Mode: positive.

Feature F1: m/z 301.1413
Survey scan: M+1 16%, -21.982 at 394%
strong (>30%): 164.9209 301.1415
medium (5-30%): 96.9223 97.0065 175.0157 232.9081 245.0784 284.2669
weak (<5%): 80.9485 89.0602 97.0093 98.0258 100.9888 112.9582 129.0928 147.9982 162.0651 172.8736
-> Composition C16H22NaO4+; not identified further. Another ion of the same compound would help confirm this. RT = 915 s CE 27.5.

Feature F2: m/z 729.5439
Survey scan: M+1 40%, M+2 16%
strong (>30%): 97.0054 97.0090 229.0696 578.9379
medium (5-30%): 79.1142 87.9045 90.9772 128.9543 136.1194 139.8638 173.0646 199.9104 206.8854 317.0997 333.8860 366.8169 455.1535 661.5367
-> Composition C43H78KO6+; not identified further. Another ion of the same compound would help confirm this. Much of the strong signal is not assigned to this ion. RT = 915 s CE 27.5.

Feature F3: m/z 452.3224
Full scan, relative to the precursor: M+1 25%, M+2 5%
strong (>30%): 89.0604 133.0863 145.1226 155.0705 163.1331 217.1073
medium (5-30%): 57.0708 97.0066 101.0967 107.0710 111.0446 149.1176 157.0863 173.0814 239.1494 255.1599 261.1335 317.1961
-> [M+NH4]+ of C22H42O8, probably Bis[2-(2-butoxyethoxy)ethyl] hexandioate, CCCCOCCOCCOC(=O)CCCCC(=O)OCCOCCOCCCC. Estimated probability 0.72. RT = 913 s CE 27.5.
Assigned peaks: 239.1494: C10H23O6+; 217.1073: C10H17O5+; 173.0814: C8H13O4+; 163.1331: C8H19O3+ (*OCCOCCOCCCC); 157.0863: C8H13O3+; 155.0705: C8H11O3+; 149.1176: C7H17O3+; 145.1226: C8H17O2+ (*CCOCCOCCCC); 133.0863: C6H13O3+; 111.0446: C6H7O2+; 107.0710: C4H11O3+; 101.0967: C6H13O+ (*CCOCCCC); 89.0604: C4H9O2+; 57.0708: C4H9+ (*CCCC)
Candidates for C22H42O8 [M+NH4]+, with the chance of each: 72% Bis[2-(2-butoxyethoxy)ethyl] hexandioate, CCCCOCCOCCOC(=O)CCCCC(=O)OCCOCCOCCCC; 28% none of these

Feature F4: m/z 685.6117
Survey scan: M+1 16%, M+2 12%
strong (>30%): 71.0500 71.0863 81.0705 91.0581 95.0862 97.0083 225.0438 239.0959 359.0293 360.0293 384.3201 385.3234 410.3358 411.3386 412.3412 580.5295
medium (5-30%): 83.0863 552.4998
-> Fragments with one fitting formula: 95.0862 C7H11+, 83.0863 C6H11+, 81.0705 C6H9+, 71.0863 C5H11+, 71.0500 C4H7O+. RT = 923 s CE 27.5.

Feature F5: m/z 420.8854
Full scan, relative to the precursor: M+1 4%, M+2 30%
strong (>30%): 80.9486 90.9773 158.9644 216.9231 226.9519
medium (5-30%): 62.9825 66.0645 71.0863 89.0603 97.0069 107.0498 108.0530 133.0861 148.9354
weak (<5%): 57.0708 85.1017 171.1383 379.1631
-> Reads as inorganic or metal-containing ion. Estimated probability 0.80. RT = 918 s CE 27.5.

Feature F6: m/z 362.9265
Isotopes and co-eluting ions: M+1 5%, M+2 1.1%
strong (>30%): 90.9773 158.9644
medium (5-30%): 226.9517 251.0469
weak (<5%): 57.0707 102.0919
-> Likely salt cluster ion: C5H5O10Na6+. Estimated probability 0.94. RT = 923 s CE 27.5.

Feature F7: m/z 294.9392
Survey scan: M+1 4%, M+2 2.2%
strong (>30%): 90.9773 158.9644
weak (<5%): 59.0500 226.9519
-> Reads as inorganic or metal-containing ion. Estimated probability 0.80. RT = 915 s CE 27.5.

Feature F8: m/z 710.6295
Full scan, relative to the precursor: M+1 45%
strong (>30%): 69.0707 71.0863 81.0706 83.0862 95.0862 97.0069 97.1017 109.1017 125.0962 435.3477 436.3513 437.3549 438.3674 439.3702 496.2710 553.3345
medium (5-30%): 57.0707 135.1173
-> Tentative composition C43H84NO6+. RT = 922 s CE 27.5.

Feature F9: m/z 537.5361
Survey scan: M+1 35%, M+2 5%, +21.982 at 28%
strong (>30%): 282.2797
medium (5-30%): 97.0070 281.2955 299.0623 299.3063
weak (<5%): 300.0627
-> [M+H]+ of C34H68N2O2; probably N-[2-(hexadecanoylamino)ethyl]hexadecanamide, CCCCCCCCCCCCCCCC(=O)NCCNC(=O)CCCCCCCCCCCCCCC or a near isomer. Likely class: Fatty Acyls. Estimated probability 0.73. RT = 913 s CE 27.5.
Assigned peaks: 299.3063: C18H39N2O+; 282.2797: C18H36NO+; 281.2955: C18H37N2+
Candidates for C34H68N2O2 [M+H]+, with the chance of each: 73% N-[2-(hexadecanoylamino)ethyl]hexadecanamide, CCCCCCCCCCCCCCCC(=O)NCCNC(=O)CCCCCCCCCCCCCCC; 4% 2-hexyl-N-[2-(2-hexyldecanoylamino)ethyl]decanamide, CCCCCCCCC(CCCCCC)C(=O)NCCNC(=O)C(CCCCCC)CCCCCCCC; 23% none of these

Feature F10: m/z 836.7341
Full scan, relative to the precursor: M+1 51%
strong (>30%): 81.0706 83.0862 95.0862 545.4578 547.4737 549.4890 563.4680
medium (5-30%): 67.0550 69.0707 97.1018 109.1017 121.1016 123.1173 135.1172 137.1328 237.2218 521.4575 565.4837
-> Likely formula C51H94O7 ([M+NH4]+, ion C51H98NO7+). Likely class: Glycerolipids. Estimated probability 0.79. RT = 917 s CE 27.5.
Assigned peaks: 565.4837: C35H65O5+; 563.4680: C35H63O5+; 549.4890: C35H65O4+; 547.4737: C35H63O4+; 521.4575: C33H61O4+; 237.2218: C16H29O+; 137.1328: C10H17+; 135.1172: C10H15+; 123.1173: C9H15+; 121.1016: C9H13+; 109.1017: C8H13+; 97.1018: C7H13+; 95.0862: C7H11+; 83.0862: C6H11+; 81.0706: C6H9+; 69.0707: C5H9+; 67.0550: C5H7+

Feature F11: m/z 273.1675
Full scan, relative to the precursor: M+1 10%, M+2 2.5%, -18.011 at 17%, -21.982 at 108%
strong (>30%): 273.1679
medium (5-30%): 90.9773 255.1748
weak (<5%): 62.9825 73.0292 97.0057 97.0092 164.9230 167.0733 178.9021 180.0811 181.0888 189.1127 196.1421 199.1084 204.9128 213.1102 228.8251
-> Composition C12H26NaO5+; not identified further. Another ion of the same compound would help confirm this. RT = 920 s CE 27.5.

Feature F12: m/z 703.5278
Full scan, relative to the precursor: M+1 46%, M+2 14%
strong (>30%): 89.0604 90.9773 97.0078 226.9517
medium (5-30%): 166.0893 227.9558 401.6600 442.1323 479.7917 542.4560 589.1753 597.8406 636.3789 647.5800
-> Composition C41H76KO6+; not identified further. Another ion of the same compound would help confirm this. Much of the strong signal is not assigned to this ion. RT = 922 s CE 27.5.

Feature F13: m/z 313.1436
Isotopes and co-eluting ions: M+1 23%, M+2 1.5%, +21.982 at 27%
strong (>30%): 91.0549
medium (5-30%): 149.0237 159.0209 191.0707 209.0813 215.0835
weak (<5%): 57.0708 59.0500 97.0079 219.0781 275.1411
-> [M+H]+ of C19H20O4; probably Benzyl butyl phthalate, CCCCOC(=O)c1ccccc1C(=O)OCc1ccccc1 or a near isomer. Likely class: Benzene and substituted derivatives. Estimated probability 0.83. RT = 917 s CE 27.5.
Assigned peaks: 209.0813: C11H13O4+; 191.0707: C11H11O3+; 149.0237: C8H5O3+; 91.0549: C7H7+; 57.0708: C4H9+
Candidates for C19H20O4 [M+H]+, with the chance of each: 83% Benzyl butyl phthalate, CCCCOC(=O)c1ccccc1C(=O)OCc1ccccc1; 17% none of these

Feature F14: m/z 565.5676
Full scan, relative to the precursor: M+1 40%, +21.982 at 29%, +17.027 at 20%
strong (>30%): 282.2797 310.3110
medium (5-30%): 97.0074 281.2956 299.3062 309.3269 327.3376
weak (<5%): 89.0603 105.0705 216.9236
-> [M+H]+ of C36H72N2O2; probably N-[2-(hexadecanoylamino)ethyl]octadecanamide, CCCCCCCCCCCCCCCCCC(=O)NCCNC(=O)CCCCCCCCCCCCCCC or a near isomer. Likely class: Fatty Acyls. Estimated probability 0.73. RT = 920 s CE 27.5.
Assigned peaks: 327.3376: C20H43N2O+; 310.3110: C20H40NO+; 309.3269: C20H41N2+; 299.3062: C18H39N2O+; 282.2797: C18H36NO+; 281.2956: C18H37N2+
Candidates for C36H72N2O2 [M+H]+, with the chance of each: 73% N-[2-(hexadecanoylamino)ethyl]octadecanamide, CCCCCCCCCCCCCCCCCC(=O)NCCNC(=O)CCCCCCCCCCCCCCC; 27% none of these

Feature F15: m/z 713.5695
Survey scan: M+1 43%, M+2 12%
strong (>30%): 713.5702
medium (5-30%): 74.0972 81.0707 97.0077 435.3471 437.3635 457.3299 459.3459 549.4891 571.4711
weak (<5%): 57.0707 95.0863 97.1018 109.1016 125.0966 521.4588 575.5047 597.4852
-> Tentative composition C43H78NaO6+. RT = 925 s CE 27.5.
Assigned peaks: 713.5702: C43H78NaO6+ (precursor); 571.4711: C35H64NaO4+; 521.4588: C33H61O4+; 459.3459: C27H48NaO4+; 457.3299: C27H46NaO4+; 125.0966: C8H13O+; 109.1016: C8H13+; 97.1018: C7H13+; 95.0863: C7H11+; 81.0707: C6H9+; 57.0707: C4H9+

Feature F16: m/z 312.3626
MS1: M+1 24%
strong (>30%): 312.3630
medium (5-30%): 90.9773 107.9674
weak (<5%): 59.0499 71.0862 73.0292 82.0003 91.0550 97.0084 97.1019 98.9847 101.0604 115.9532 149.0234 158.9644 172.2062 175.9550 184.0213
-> Fragments with one fitting formula: 172.2062 C11H26N+, 101.0604 C5H9O2+, 97.1019 C7H13+, 91.0550 C7H7+, 73.0292 C3H5O2+, 71.0862 C5H11+, 59.0499 C3H7O+. Possible markers: 91.0550 (benzyl or tropylium). RT = 918 s CE 27.5.

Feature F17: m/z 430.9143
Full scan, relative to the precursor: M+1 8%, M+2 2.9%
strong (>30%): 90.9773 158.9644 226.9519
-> Likely salt cluster ion: C6H6O12Na7+. Estimated probability 0.84. RT = 917 s CE 27.5.

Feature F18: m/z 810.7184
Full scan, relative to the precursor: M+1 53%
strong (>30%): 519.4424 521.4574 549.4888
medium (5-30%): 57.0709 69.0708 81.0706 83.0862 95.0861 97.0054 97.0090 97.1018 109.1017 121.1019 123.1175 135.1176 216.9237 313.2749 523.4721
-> Likely formula C49H92O7 ([M+NH4]+, ion C49H96NO7+). Likely class: Glycerolipids. Estimated probability 0.85. RT = 923 s CE 27.5.
Assigned peaks: 549.4888: C35H65O4+; 521.4574: C33H61O4+; 313.2749: C19H37O3+; 135.1176: C10H15+; 123.1175: C9H15+; 121.1019: C9H13+; 109.1017: C8H13+; 97.1018: C7H13+; 95.0861: C7H11+; 83.0862: C6H11+; 81.0706: C6H9+; 69.0708: C5H9+; 57.0709: C4H9+

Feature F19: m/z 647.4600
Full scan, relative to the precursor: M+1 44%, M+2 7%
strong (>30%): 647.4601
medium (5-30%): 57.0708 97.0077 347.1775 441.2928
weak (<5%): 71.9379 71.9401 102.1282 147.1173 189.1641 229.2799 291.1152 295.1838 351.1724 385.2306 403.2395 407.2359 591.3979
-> Tentatively Irgafos 168, CC(C)(C)c1ccc(OP(Oc2ccc(C(C)(C)C)cc2C(C)(C)C)Oc2ccc(C(C)(C)C)cc2C(C)(C)C)c(C(C)(C)C)c1 (C42H63O3P, [M+H]+). Likely class: Benzene and substituted derivatives. Estimated probability 0.58. RT = 921 s CE 27.5.
Assigned peaks: 647.4601: C42H64O3P+ (precursor); 591.3979: C38H56O3P+ (loss of C4H8); 347.1775: C20H28O3P+; 291.1152: C16H20O3P+; 189.1641: C14H21+; 147.1173: C11H15+; 57.0708: C4H9+
Candidates for C42H63O3P [M+H]+, with the chance of each: 58% Irgafos 168, CC(C)(C)c1ccc(OP(Oc2ccc(C(C)(C)C)cc2C(C)(C)C)Oc2ccc(C(C)(C)C)cc2C(C)(C)C)c(C(C)(C)C)c1; 7% tris(3,5-ditert-butylphenyl) phosphite, CC(C)(C)c1cc(OP(Oc2cc(C(C)(C)C)cc(C(C)(C)C)c2)Oc2cc(C(C)(C)C)cc(C(C)(C)C)c2)cc(C(C)(C)C)c1; 35% none of these

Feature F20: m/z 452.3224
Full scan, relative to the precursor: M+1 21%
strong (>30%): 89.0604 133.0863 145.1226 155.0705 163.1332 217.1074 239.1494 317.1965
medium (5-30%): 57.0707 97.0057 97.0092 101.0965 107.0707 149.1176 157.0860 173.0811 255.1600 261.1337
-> [M+NH4]+ of C22H42O8, probably Bis[2-(2-butoxyethoxy)ethyl] hexandioate, CCCCOCCOCCOC(=O)CCCCC(=O)OCCOCCOCCCC. Estimated probability 0.72. RT = 924 s CE 27.5.
Assigned peaks: 239.1494: C10H23O6+; 217.1074: C10H17O5+; 173.0811: C8H13O4+; 163.1332: C8H19O3+ (*OCCOCCOCCCC); 157.0860: C8H13O3+; 155.0705: C8H11O3+; 149.1176: C7H17O3+; 145.1226: C8H17O2+ (*CCOCCOCCCC); 133.0863: C6H13O3+; 107.0707: C4H11O3+; 101.0965: C6H13O+ (*CCOCCCC); 89.0604: C4H9O2+; 57.0707: C4H9+ (*CCCC)
Candidates for C22H42O8 [M+NH4]+, with the chance of each: 72% Bis[2-(2-butoxyethoxy)ethyl] hexandioate, CCCCOCCOCCOC(=O)CCCCC(=O)OCCOCCOCCCC; 28% none of these

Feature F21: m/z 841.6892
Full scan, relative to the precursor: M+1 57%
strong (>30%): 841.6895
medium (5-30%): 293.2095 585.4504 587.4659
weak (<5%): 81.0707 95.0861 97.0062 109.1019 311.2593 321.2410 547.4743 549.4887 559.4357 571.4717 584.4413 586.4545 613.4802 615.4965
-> Tentative composition C51H94NaO7+. RT = 920 s CE 27.5.
Assigned peaks: 841.6895: C51H94NaO7+ (precursor); 615.4965: C37H68NaO5+; 587.4659: C35H64NaO5+; 585.4504: C35H62NaO5+; 571.4717: C35H64NaO4+; 559.4357: C33H60NaO5+; 321.2410: C18H34NaO3+; 311.2593: C19H35O3+; 293.2095: C16H30NaO3+; 109.1019: C8H13+; 95.0861: C7H11+; 81.0707: C6H9+

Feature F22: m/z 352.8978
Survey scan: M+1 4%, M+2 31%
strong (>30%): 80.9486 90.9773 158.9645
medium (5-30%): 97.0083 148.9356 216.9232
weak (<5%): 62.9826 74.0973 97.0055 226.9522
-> Reads as inorganic or metal-containing ion. Estimated probability 0.80. RT = 918 s CE 27.5.

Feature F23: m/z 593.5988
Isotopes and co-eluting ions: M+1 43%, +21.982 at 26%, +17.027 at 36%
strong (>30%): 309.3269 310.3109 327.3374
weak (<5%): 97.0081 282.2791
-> [M+H]+ of C38H76N2O2; probably CCCCCCCCCCCCCCCCCC(=O)NCCNC(=O)CCCCCCCCCCCCCCCCC or a near isomer. Likely class: Fatty Acyls. Estimated probability 0.74. RT = 921 s CE 27.5.
Assigned peaks: 327.3374: C20H43N2O+; 310.3109: C20H40NO+; 309.3269: C20H41N2+
Candidates for C38H76N2O2 [M+H]+, with the chance of each: 74% CCCCCCCCCCCCCCCCCC(=O)NCCNC(=O)CCCCCCCCCCCCCCCCC; 26% none of these

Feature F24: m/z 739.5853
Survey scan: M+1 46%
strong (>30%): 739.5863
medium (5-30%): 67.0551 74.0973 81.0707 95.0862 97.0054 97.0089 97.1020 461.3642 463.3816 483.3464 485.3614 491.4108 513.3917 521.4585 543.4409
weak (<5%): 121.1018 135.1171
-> Tentative composition C45H80NaO6+. A better scan would help confirm this. Estimated probability 0.78. RT = 924 s CE 27.5.
Assigned peaks: 739.5863: C45H80NaO6+ (precursor); 543.4409: C33H60NaO4+; 513.3917: C31H54NaO4+; 485.3614: C29H50NaO4+; 483.3464: C29H48NaO4+; 463.3816: C29H51O4+; 135.1171: C10H15+; 121.1018: C9H13+; 97.1020: C7H13+; 95.0862: C7H11+; 81.0707: C6H9+; 67.0551: C5H7+

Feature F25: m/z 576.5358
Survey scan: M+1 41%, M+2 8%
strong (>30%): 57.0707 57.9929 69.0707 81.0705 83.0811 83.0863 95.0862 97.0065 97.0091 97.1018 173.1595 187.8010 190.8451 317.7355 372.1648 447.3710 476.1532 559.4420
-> Tentative composition C37H70NO3+. Estimated probability 0.55. RT = 913 s CE 27.5.
Assigned peaks: 97.1018: C7H13+; 95.0862: C7H11+; 83.0863: C6H11+; 81.0705: C6H9+; 69.0707: C5H9+; 57.9929: CNO2+; 57.0707: C4H9+
Candidates for C37H66O3 [M+NH4]+, with the chance of each: 8% Epomusenin A, CCCCCCCCCCCCC=CCCC1OC1CCCCCCCCCCCCCCC1=CC(C)OC1=O; 3% CCCCCCCCCCCCCCC=CCCC1OC1CCCCCCCCCCCCC1=CC(C)OC1=O; 89% none of these

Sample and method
Organism or sample type: Homo sapiens
Acquired on: Thermo Q Exactive Orbitrap
Time: day 12
Material: Adipocyte spheroids
Strain: TERT-hWA
Method: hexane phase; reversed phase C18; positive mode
Treatment: adipogenic differentiation cocktail
Extract: hexane phase
Study: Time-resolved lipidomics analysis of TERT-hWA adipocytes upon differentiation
